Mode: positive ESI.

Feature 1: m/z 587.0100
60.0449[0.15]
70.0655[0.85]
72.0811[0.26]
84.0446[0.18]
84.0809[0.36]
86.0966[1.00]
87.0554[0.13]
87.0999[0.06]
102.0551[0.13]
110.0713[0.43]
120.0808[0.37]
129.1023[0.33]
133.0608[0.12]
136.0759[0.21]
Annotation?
By mass alone: 136.0759 C8H10NO+, 129.1023 C6H13N2O+, 120.0808 C8H10N+, 110.0713 C5H8N3+, 102.0551 C4H8NO2+, 87.0554 C3H7N2O+, 86.0966 C5H12N+, 84.0809 C5H10N+, 84.0446 C4H6NO+, 72.0811 C4H10N+, 70.0655 C4H8N+, 60.0449 C2H6NO+. Possible markers: 136.0759 (tyrosine immonium), 120.0808 (phenylalanine immonium), 110.0713 (histidine immonium). Eluted at 3.9 min.

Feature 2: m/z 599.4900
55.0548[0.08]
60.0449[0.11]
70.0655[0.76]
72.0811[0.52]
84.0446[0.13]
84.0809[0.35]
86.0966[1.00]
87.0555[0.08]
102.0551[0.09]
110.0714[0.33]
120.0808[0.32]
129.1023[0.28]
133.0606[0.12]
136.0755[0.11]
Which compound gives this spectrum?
By mass alone: 136.0755 C8H10NO+, 129.1023 C6H13N2O+, 120.0808 C8H10N+, 110.0714 C5H8N3+, 102.0551 C4H8NO2+, 87.0555 C3H7N2O+, 86.0966 C5H12N+, 84.0809 C5H10N+, 84.0446 C4H6NO+, 72.0811 C4H10N+, 70.0655 C4H8N+, 60.0449 C2H6NO+, 55.0548 C4H7+. Possible markers: 120.0808 (phenylalanine immonium), 110.0714 (histidine immonium), 86.0966 (leucine or isoleucine immonium). Eluted at 3.9 min.

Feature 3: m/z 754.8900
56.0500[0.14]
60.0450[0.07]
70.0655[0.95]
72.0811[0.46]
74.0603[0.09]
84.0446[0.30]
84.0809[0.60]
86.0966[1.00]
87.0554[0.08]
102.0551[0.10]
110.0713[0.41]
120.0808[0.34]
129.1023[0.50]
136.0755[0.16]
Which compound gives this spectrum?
By mass alone: 136.0755 C8H10NO+, 129.1023 C6H13N2O+, 120.0808 C8H10N+, 110.0713 C5H8N3+, 102.0551 C4H8NO2+, 87.0554 C3H7N2O+, 86.0966 C5H12N+, 84.0809 C5H10N+, 84.0446 C4H6NO+, 74.0603 C3H8NO+, 72.0811 C4H10N+, 70.0655 C4H8N+, 60.0450 C2H6NO+, 56.0500 C3H6N+. Possible markers: 136.0755 (tyrosine immonium), 120.0808 (phenylalanine immonium), 110.0713 (histidine immonium). Eluted at 4.0 min.

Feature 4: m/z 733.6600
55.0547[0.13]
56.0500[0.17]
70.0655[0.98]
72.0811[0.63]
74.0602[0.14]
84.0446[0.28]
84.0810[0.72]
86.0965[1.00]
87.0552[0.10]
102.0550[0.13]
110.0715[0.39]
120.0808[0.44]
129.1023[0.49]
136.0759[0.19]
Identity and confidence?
Formula candidates: C49H85N2O2+, score 0.54. Assuming C49H85N2O2+: main product ions: 136.0759 C8H10NO+, 129.1023 C6H13N2O+, 120.0808 C8H10N+, 102.0550 C4H8NO2+, 87.0552 C3H7N2O+, 86.0965 C5H12N+, 84.0810 C5H10N+, 84.0446 C4H6NO+, 74.0602 C3H8NO+, 72.0811 C4H10N+, 70.0655 C4H8N+, 56.0500 C3H6N+, 55.0547 C4H7+. Eluted at 4.1 min.

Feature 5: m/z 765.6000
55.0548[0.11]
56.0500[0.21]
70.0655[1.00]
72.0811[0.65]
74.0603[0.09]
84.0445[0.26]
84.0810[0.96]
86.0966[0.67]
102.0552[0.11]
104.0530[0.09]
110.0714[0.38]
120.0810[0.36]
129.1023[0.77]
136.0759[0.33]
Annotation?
By mass alone: 136.0759 C8H10NO+, 129.1023 C6H13N2O+, 120.0810 C8H10N+, 110.0714 C5H8N3+, 102.0552 C4H8NO2+, 86.0966 C5H12N+, 84.0810 C5H10N+, 84.0445 C4H6NO+, 74.0603 C3H8NO+, 72.0811 C4H10N+, 70.0655 C4H8N+, 56.0500 C3H6N+, 55.0548 C4H7+. Possible markers: 136.0759 (tyrosine immonium), 120.0810 (phenylalanine immonium), 110.0714 (histidine immonium). Eluted at 4.2 min.

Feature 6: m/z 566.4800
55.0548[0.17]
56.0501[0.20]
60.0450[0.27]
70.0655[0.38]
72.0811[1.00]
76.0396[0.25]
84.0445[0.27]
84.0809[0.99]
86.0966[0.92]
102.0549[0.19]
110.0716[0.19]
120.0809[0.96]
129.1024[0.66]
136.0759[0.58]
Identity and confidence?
By mass alone: 136.0759 C8H10NO+, 129.1024 C6H13N2O+, 120.0809 C8H10N+, 110.0716 C5H8N3+, 102.0549 C4H8NO2+, 86.0966 C5H12N+, 84.0809 C5H10N+, 84.0445 C4H6NO+, 76.0396 C2H6NO2+, 72.0811 C4H10N+, 70.0655 C4H8N+, 60.0450 C2H6NO+, 56.0501 C3H6N+, 55.0548 C4H7+. Possible markers: 136.0759 (tyrosine immonium), 120.0809 (phenylalanine immonium), 110.0716 (histidine immonium). Eluted at 4.2 min.

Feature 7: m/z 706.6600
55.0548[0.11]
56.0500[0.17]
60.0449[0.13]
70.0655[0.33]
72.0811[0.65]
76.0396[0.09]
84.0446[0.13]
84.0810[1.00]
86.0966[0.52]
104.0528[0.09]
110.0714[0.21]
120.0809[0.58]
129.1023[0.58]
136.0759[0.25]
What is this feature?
By mass alone: 136.0759 C8H10NO+, 129.1023 C6H13N2O+, 120.0809 C8H10N+, 110.0714 C5H8N3+, 86.0966 C5H12N+, 84.0810 C5H10N+, 84.0446 C4H6NO+, 76.0396 C2H6NO2+, 72.0811 C4H10N+, 70.0655 C4H8N+, 60.0449 C2H6NO+, 56.0500 C3H6N+, 55.0548 C4H7+. Possible markers: 136.0759 (tyrosine immonium), 120.0809 (phenylalanine immonium), 110.0714 (histidine immonium). Eluted at 4.2 min.

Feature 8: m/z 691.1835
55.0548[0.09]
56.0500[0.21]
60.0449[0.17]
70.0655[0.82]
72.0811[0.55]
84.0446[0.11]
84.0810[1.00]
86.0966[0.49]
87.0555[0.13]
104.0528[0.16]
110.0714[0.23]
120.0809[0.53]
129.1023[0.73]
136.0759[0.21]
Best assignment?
By mass alone: 136.0759 C8H10NO+, 129.1023 C6H13N2O+, 120.0809 C8H10N+, 110.0714 C5H8N3+, 87.0555 C3H7N2O+, 86.0966 C5H12N+, 84.0810 C5H10N+, 84.0446 C4H6NO+, 72.0811 C4H10N+, 70.0655 C4H8N+, 60.0449 C2H6NO+, 56.0500 C3H6N+, 55.0548 C4H7+. Possible markers: 136.0759 (tyrosine immonium), 120.0809 (phenylalanine immonium), 110.0714 (histidine immonium). Eluted at 4.2 min.

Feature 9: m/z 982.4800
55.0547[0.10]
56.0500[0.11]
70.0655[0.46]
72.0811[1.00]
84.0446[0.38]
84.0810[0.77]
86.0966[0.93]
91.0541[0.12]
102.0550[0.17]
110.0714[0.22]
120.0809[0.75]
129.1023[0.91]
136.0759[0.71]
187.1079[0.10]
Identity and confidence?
By mass alone: 136.0759 C8H10NO+, 129.1023 C6H13N2O+, 120.0809 C8H10N+, 110.0714 C5H8N3+, 102.0550 C4H8NO2+, 91.0541 C7H7+, 86.0966 C5H12N+, 84.0810 C5H10N+, 84.0446 C4H6NO+, 72.0811 C4H10N+, 70.0655 C4H8N+, 56.0500 C3H6N+, 55.0547 C4H7+. Possible markers: 136.0759 (tyrosine immonium), 120.0809 (phenylalanine immonium), 110.0714 (histidine immonium). Eluted at 4.3 min.

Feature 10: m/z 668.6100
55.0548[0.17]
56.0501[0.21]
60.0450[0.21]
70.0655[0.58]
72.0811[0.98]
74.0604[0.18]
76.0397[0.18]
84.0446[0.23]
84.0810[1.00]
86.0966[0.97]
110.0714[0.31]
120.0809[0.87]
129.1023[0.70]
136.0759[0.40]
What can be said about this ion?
Formula candidates: C41H83NO3P+, score 0.11. By mass alone: 136.0759 C8H10NO+, 129.1023 C6H13N2O+, 120.0809 C8H10N+, 110.0714 C5H8N3+, 86.0966 C5H12N+, 84.0810 C5H10N+, 84.0446 C4H6NO+, 76.0397 C2H6NO2+, 74.0604 C3H8NO+, 72.0811 C4H10N+, 70.0655 C4H8N+, 60.0450 C2H6NO+, 56.0501 C3H6N+, 55.0548 C4H7+. Possible markers: 136.0759 (tyrosine immonium), 120.0809 (phenylalanine immonium), 110.0714 (histidine immonium). Eluted at 4.3 min.

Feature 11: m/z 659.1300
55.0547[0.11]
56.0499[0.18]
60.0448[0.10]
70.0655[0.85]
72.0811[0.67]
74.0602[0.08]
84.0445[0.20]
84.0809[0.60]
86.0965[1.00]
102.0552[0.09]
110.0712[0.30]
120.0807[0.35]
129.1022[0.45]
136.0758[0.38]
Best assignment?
By mass alone: 136.0758 C8H10NO+, 129.1022 C6H13N2O+, 120.0807 C8H10N+, 110.0712 C5H8N3+, 102.0552 C4H8NO2+, 86.0965 C5H12N+, 84.0809 C5H10N+, 84.0445 C4H6NO+, 74.0602 C3H8NO+, 72.0811 C4H10N+, 70.0655 C4H8N+, 60.0448 C2H6NO+, 56.0499 C3H6N+, 55.0547 C4H7+. Possible markers: 136.0758 (tyrosine immonium), 120.0807 (phenylalanine immonium), 110.0712 (histidine immonium). Eluted at 4.3 min.

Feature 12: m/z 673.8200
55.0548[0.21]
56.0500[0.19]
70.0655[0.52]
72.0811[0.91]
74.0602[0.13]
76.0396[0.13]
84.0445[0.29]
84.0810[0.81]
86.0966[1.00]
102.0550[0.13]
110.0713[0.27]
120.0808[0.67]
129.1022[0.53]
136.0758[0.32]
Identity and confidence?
By mass alone: 136.0758 C8H10NO+, 129.1022 C6H13N2O+, 120.0808 C8H10N+, 110.0713 C5H8N3+, 102.0550 C4H8NO2+, 86.0966 C5H12N+, 84.0810 C5H10N+, 84.0445 C4H6NO+, 76.0396 C2H6NO2+, 74.0602 C3H8NO+, 72.0811 C4H10N+, 70.0655 C4H8N+, 56.0500 C3H6N+, 55.0548 C4H7+. Possible markers: 136.0758 (tyrosine immonium), 120.0808 (phenylalanine immonium), 110.0713 (histidine immonium). Eluted at 4.3 min.

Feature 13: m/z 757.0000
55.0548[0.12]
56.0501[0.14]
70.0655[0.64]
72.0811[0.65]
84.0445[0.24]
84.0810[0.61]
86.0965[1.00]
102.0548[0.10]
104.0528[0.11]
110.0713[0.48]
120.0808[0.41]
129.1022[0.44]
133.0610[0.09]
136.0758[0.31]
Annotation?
By mass alone: 136.0758 C8H10NO+, 129.1022 C6H13N2O+, 120.0808 C8H10N+, 110.0713 C5H8N3+, 102.0548 C4H8NO2+, 86.0965 C5H12N+, 84.0810 C5H10N+, 84.0445 C4H6NO+, 72.0811 C4H10N+, 70.0655 C4H8N+, 56.0501 C3H6N+, 55.0548 C4H7+. Possible markers: 136.0758 (tyrosine immonium), 120.0808 (phenylalanine immonium), 110.0713 (histidine immonium). Eluted at 4.4 min.

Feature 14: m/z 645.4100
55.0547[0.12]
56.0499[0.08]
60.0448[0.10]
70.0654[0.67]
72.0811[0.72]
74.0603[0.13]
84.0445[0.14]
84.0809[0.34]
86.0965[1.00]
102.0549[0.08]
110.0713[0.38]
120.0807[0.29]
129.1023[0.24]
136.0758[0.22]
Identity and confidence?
Formula candidates: C36H57N2O8+, score 0.41. By mass alone: 136.0758 C8H10NO+, 129.1023 C6H13N2O+, 120.0807 C8H10N+, 110.0713 C5H8N3+, 102.0549 C4H8NO2+, 86.0965 C5H12N+, 84.0809 C5H10N+, 84.0445 C4H6NO+, 74.0603 C3H8NO+, 72.0811 C4H10N+, 70.0654 C4H8N+, 60.0448 C2H6NO+, 56.0499 C3H6N+, 55.0547 C4H7+. Possible markers: 136.0758 (tyrosine immonium), 120.0807 (phenylalanine immonium), 110.0713 (histidine immonium). Eluted at 4.5 min.

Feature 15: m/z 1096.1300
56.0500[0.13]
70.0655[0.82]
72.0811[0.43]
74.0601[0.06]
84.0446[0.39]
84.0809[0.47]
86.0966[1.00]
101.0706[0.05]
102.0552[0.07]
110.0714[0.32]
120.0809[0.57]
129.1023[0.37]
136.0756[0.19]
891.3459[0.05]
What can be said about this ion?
By mass alone: 136.0756 C8H10NO+, 129.1023 C6H13N2O+, 120.0809 C8H10N+, 110.0714 C5H8N3+, 102.0552 C4H8NO2+, 101.0706 C4H9N2O+, 86.0966 C5H12N+, 84.0809 C5H10N+, 84.0446 C4H6NO+, 74.0601 C3H8NO+, 72.0811 C4H10N+, 70.0655 C4H8N+, 56.0500 C3H6N+. Possible markers: 136.0756 (tyrosine immonium), 120.0809 (phenylalanine immonium), 110.0714 (histidine immonium). Eluted at 4.6 min.

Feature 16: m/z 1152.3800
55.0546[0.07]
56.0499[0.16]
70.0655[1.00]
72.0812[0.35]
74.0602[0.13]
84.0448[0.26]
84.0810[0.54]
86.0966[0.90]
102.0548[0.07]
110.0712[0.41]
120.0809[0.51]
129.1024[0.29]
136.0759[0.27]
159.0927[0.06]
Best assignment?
By mass alone: 136.0759 C8H10NO+, 129.1024 C6H13N2O+, 120.0809 C8H10N+, 110.0712 C5H8N3+, 102.0548 C4H8NO2+, 86.0966 C5H12N+, 84.0810 C5H10N+, 84.0448 C4H6NO+, 74.0602 C3H8NO+, 72.0812 C4H10N+, 70.0655 C4H8N+, 56.0499 C3H6N+, 55.0546 C4H7+. Possible markers: 136.0759 (tyrosine immonium), 120.0809 (phenylalanine immonium), 110.0712 (histidine immonium). Eluted at 4.6 min.

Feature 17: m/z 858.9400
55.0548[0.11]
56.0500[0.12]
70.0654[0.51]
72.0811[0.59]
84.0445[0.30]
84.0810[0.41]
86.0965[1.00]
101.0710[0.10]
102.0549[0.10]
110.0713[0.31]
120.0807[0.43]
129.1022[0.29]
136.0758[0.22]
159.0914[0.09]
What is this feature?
By mass alone: 159.0914 C10H11N2+, 136.0758 C8H10NO+, 129.1022 C6H13N2O+, 120.0807 C8H10N+, 110.0713 C5H8N3+, 102.0549 C4H8NO2+, 101.0710 C4H9N2O+, 86.0965 C5H12N+, 84.0810 C5H10N+, 84.0445 C4H6NO+, 72.0811 C4H10N+, 70.0654 C4H8N+, 56.0500 C3H6N+, 55.0548 C4H7+. Possible markers: 136.0758 (tyrosine immonium), 120.0807 (phenylalanine immonium), 110.0713 (histidine immonium). Eluted at 4.7 min.

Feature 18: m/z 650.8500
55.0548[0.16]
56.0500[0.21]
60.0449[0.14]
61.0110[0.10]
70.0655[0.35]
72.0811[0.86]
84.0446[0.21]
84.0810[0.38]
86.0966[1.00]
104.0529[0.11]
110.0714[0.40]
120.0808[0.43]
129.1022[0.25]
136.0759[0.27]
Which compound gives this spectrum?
By mass alone: 136.0759 C8H10NO+, 129.1022 C6H13N2O+, 120.0808 C8H10N+, 110.0714 C5H8N3+, 86.0966 C5H12N+, 84.0810 C5H10N+, 84.0446 C4H6NO+, 72.0811 C4H10N+, 70.0655 C4H8N+, 60.0449 C2H6NO+, 56.0500 C3H6N+, 55.0548 C4H7+. Possible markers: 136.0759 (tyrosine immonium), 120.0808 (phenylalanine immonium), 110.0714 (histidine immonium). Eluted at 4.7 min.

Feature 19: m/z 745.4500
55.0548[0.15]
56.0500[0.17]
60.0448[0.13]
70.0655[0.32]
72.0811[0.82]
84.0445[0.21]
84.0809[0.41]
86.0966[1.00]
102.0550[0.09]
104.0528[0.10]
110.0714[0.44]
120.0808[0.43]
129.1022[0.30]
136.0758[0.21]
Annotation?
By mass alone: 136.0758 C8H10NO+, 129.1022 C6H13N2O+, 120.0808 C8H10N+, 110.0714 C5H8N3+, 102.0550 C4H8NO2+, 86.0966 C5H12N+, 84.0809 C5H10N+, 84.0445 C4H6NO+, 72.0811 C4H10N+, 70.0655 C4H8N+, 60.0448 C2H6NO+, 56.0500 C3H6N+, 55.0548 C4H7+. Possible markers: 136.0758 (tyrosine immonium), 120.0808 (phenylalanine immonium), 110.0714 (histidine immonium). Eluted at 4.7 min.

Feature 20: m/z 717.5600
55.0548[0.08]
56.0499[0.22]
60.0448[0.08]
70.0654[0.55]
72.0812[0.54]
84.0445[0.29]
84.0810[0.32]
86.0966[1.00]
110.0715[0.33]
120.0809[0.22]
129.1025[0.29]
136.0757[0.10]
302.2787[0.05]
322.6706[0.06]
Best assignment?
By mass alone: 136.0757 C8H10NO+, 129.1025 C6H13N2O+, 120.0809 C8H10N+, 110.0715 C5H8N3+, 86.0966 C5H12N+, 84.0810 C5H10N+, 84.0445 C4H6NO+, 72.0812 C4H10N+, 70.0654 C4H8N+, 60.0448 C2H6NO+, 56.0499 C3H6N+, 55.0548 C4H7+. Possible markers: 120.0809 (phenylalanine immonium), 110.0715 (histidine immonium), 86.0966 (leucine or isoleucine immonium). Eluted at 5.0 min.

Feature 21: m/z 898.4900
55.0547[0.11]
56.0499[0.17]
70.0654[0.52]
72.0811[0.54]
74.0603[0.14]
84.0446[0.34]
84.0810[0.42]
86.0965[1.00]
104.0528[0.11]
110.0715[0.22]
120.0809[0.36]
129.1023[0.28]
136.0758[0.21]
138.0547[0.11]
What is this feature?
By mass alone: 138.0547 C7H8NO2+, 136.0758 C8H10NO+, 129.1023 C6H13N2O+, 120.0809 C8H10N+, 110.0715 C5H8N3+, 86.0965 C5H12N+, 84.0810 C5H10N+, 84.0446 C4H6NO+, 74.0603 C3H8NO+, 72.0811 C4H10N+, 70.0654 C4H8N+, 56.0499 C3H6N+, 55.0547 C4H7+. Possible markers: 136.0758 (tyrosine immonium), 120.0809 (phenylalanine immonium), 110.0715 (histidine immonium). Eluted at 5.1 min.

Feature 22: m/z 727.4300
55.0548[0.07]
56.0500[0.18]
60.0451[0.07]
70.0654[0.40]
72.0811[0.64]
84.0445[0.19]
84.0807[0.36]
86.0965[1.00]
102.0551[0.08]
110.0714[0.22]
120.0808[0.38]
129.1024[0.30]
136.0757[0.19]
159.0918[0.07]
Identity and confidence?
By mass alone: 159.0918 C10H11N2+, 136.0757 C8H10NO+, 129.1024 C6H13N2O+, 120.0808 C8H10N+, 110.0714 C5H8N3+, 102.0551 C4H8NO2+, 86.0965 C5H12N+, 84.0807 C5H10N+, 84.0445 C4H6NO+, 72.0811 C4H10N+, 70.0654 C4H8N+, 56.0500 C3H6N+, 55.0548 C4H7+. Possible markers: 136.0757 (tyrosine immonium), 120.0808 (phenylalanine immonium), 110.0714 (histidine immonium). Eluted at 5.1 min.

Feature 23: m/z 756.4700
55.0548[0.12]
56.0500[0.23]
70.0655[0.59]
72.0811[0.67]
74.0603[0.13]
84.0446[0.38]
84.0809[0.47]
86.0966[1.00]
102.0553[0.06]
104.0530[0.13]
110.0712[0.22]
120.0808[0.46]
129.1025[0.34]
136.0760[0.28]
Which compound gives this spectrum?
By mass alone: 136.0760 C8H10NO+, 129.1025 C6H13N2O+, 120.0808 C8H10N+, 110.0712 C5H8N3+, 102.0553 C4H8NO2+, 86.0966 C5H12N+, 84.0809 C5H10N+, 84.0446 C4H6NO+, 74.0603 C3H8NO+, 72.0811 C4H10N+, 70.0655 C4H8N+, 56.0500 C3H6N+, 55.0548 C4H7+. Possible markers: 136.0760 (tyrosine immonium), 120.0808 (phenylalanine immonium), 110.0712 (histidine immonium). Eluted at 5.2 min.

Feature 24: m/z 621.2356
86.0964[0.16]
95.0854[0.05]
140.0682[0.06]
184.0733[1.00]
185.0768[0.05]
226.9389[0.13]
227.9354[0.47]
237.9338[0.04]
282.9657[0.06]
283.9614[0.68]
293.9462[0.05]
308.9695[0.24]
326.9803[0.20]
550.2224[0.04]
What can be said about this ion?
By mass alone: 95.0854 C7H11+, 86.0964 C5H12N+. Eluted at 6.8 min.

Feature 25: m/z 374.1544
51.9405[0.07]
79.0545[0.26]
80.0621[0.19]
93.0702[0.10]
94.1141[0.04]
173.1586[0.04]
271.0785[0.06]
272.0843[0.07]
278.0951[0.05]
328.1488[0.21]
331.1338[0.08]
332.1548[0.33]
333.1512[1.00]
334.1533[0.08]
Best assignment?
Formula candidates: C19H24N3O3S+, score 0.25. Precursor loses CH2O2 to 328.1488. By mass alone: 93.0702 C7H9+, 79.0545 C6H7+. Eluted at 7.5 min.

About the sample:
Sample origin: Mus musculus
Mass spectrometer: Q Exactive
Preparation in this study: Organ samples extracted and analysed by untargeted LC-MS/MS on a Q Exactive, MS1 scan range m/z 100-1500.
Run details: material: spleen; sex: female
Study: ABX 3D Mouse Plates 22-28
